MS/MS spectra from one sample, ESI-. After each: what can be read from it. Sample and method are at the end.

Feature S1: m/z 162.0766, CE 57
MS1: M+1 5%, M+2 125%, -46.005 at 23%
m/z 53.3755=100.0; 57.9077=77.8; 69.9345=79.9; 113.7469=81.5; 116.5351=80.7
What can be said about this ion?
Ion formula probably C6H12NO4-. Another ion of the same compound would help confirm this. Some main peaks are unassigned, so the spectrum may be mixed. tR 144 s.

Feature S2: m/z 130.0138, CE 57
m/z 71.0518=12.6; 72.0080=27.3 [C2H2NO2-]; 74.8767=12.7; 88.0393=16.3; 100.0032=100.0 [C3H2NO3-]; 130.0138=22.2 [C4H4NO4- (precursor)]
Best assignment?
C4H4NO4-; most likely C4H5NO4 as [M-H]-. No structure assigned. Estimated probability 0.84. The spectrum may be mixed. tR 145 s.

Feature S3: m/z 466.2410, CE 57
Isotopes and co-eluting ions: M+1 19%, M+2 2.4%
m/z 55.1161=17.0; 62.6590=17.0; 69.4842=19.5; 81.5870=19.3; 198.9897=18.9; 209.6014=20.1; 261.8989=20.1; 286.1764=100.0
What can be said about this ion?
Ion formula probably C17H41NO11P-. Another ion of the same compound would help confirm this. tR 145 s.

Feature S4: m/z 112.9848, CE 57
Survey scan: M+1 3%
m/z 68.9948=100.0 [CF3-]
Identity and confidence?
Tentatively Trifluoroacetic acid, O=C(O)C(F)(F)F (C2HF3O2, [M-H]-). Estimated probability 0.70. tR 143 s.
Candidates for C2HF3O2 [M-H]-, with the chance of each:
  Trifluoroacetic acid, O=C(O)C(F)(F)F 0.70
  not listed 0.30

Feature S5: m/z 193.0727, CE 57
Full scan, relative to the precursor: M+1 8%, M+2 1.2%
m/z 67.0293=27.7 [C3H3N2-]; 84.0080=7.9 [C3H2NO2-]; 93.0450=28.5 [C5H5N2-]; 99.0191=15.5 [C3H3N2O2-]; 110.0114=14.8; 111.0194=7.3 [C4H3N2O2-]; 113.0348=100.0 [C4H5N2O2-]; 125.0347=15.2 [C5H5N2O2-]; 150.0671=6.1 [C7H8N3O-]; 193.0727=75.4 [C8H9N4O2- (precursor)]
Which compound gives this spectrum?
Tentatively Cyclo(-Gly-His), O=C1CNC(=O)C(Cc2cnc[nH]2)N1 or a related isomer (C8H10N4O2, [M-H]-). Estimated probability 0.65. tR 142 s.
Candidates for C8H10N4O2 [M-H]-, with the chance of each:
  Cyclo(-Gly-His), O=C1CNC(=O)C(Cc2cnc[nH]2)N1 0.65
  not listed 0.35

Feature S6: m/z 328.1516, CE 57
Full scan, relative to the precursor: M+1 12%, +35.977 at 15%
m/z 74.0238=53.2 [C2H4NO2-]; 127.0508=29.7 [C5H7N2O2-]; 139.0870=12.0 [C7H11N2O-]; 141.0659=24.2 [C6H9N2O2-]; 193.2349=11.5; 197.8580=12.0; 209.0933=25.9 [C10H13N2O3-]; 240.1353=11.3; 284.1253=100.0; 328.1518=68.1 [C14H22N3O6- (precursor)]
Which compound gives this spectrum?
C14H22N3O6-; most likely C14H23N3O6 as [M-H]-. No structure assigned. Class: Polypeptides. Estimated probability 0.99. tR 145 s.
Candidates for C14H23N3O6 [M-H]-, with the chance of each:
  CC(C)C(NC(=O)C1CCC(=O)N1)C(=O)NC(C(=O)O)C(C)O (in silico) 0.16
  not listed 0.84

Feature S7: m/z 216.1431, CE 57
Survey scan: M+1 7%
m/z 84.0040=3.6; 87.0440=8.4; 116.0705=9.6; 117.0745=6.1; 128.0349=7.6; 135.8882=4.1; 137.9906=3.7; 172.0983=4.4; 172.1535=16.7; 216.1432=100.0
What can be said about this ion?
Composition C10H19N2O3-; not identified further. What was isolated is the M+1 isotope of that ion. tR 146 s.

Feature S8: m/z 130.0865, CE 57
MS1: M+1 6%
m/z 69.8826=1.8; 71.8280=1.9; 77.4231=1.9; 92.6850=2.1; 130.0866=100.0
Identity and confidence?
Ion formula probably C6H12NO2-. A better scan would help confirm this. tR 143 s.

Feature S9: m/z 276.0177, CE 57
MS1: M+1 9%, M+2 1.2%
m/z 87.9243=22.1; 102.9480=33.4; 103.9191=15.2; 130.0866=11.2; 184.0052=8.2 [C7H6NO3S-]; 186.0218=100.0 [C7H8NO3S-]; 204.0326=21.1 [C7H10NO4S-]; 230.0114=24.9 [C8H8NO5S-]; 232.0285=17.5 [C8H10NO5S-]; 248.0227=80.9 [C8H10NO6S-]
Which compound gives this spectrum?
Ion formula probably C9H10NO7S-. Estimated probability 0.67. tR 142 s.

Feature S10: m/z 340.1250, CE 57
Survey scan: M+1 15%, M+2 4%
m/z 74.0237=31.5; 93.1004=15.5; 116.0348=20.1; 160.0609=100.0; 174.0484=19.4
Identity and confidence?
Mass differences fit C6H12O6 to 160.0609. Low-mass fragments fit 116.0348 C4H6NO3-, 74.0237 C2H4NO2-. Often a marker: 74.0237 (glycinate); isomers are possible. Ranked ion formulas (unconfirmed): C13H26NO5S2- (86% of fragment height); C16H22NO5S- (86% of fragment height). tR 146 s.

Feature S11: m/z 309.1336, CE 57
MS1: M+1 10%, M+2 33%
m/z 73.0398=5.7 [C2H5N2O-]; 169.0967=8.3 [C8H13N2O2-]; 186.1239=19.7 [C8H16N3O2-]; 225.1354=14.3; 243.1463=37.3 [C10H19N4O3-]; 273.1569=100.0 [C11H21N4O4-]; 309.1313=10.5 [C11H22ClN4O4- (precursor)]
What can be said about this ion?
C11H22ClN4O4-; most likely C11H22N4O4 as [M+Cl]-. No structure assigned. Estimated probability 0.72. tR 143 s.
Candidates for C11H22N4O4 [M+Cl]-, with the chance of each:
  CC(C)CC(NC(=O)C(N)CO)C(=O)NCC(N)=O 0.15
  CCC(C)C(NC(=O)C(N)CO)C(=O)NCC(N)=O (in silico) 0.06
  not listed 0.79

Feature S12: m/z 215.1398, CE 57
m/z 71.0130=1.9 [C3H3O2-]; 74.0237=5.8 [C2H4NO2-]; 89.0234=2.8 [C3H5O3-]; 114.0915=5.6 [C6H12NO-]; 116.0709=17.4 [C5H10NO2-]; 134.9022=1.4; 158.0821=1.8 [C7H12NO3-]; 171.0773=4.4 [C7H11N2O3-]; 171.1498=19.9 [C9H19N2O-]; 215.1398=100.0 [C10H19N2O3- (precursor)]
Best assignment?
Tentatively Valylvaline, CC(C)C(N)C(=O)NC(C(=O)O)C(C)C or a related isomer (C10H20N2O3, [M-H]-). Estimated probability 0.54. The spectrum may be mixed. tR 144 s.
Candidates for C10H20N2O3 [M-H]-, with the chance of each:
  Valylvaline, CC(C)C(N)C(=O)NC(C(=O)O)C(C)C 0.54
  2-(5-aminopentanoylamino)-3-methylbutanoic acid, CC(C)C(NC(=O)CCCCN)C(=O)O 0.08
  3-methyl-2-[[2-(propan-2-ylamino)acetyl]amino]butanoic acid, CC(C)NCC(=O)NC(C(=O)O)C(C)C 0.03
  not listed 0.35

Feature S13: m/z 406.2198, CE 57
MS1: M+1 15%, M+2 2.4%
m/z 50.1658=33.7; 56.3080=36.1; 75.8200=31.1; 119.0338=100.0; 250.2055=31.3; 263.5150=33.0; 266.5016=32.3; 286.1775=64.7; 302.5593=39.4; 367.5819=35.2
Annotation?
Ion formula probably C15H37NO9P-. A better scan would help confirm this. Some main peaks are unassigned, so the spectrum may be mixed. tR 144 s.

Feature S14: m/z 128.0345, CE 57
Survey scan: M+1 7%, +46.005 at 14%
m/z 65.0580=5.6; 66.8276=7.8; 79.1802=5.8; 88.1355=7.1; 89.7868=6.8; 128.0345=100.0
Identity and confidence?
Composition C5H6NO3-; not identified further. A better scan would help confirm this. tR 143 s.

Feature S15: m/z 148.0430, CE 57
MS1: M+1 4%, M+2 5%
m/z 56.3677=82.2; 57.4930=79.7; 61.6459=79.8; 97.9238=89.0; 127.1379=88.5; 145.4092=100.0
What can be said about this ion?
Ion formula probably C5H10NO2S-. A better scan would help confirm this. Some main peaks are unassigned, so the spectrum may be mixed. tR 146 s.

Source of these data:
MS platform: Thermo Q Exactive HF hybrid Orbitrap
Medium: Brain Heart Infusion
Material: bacterial growth medium
Run type: medium control
Dose: 20 µM
Treatment: Piroxicam
Sample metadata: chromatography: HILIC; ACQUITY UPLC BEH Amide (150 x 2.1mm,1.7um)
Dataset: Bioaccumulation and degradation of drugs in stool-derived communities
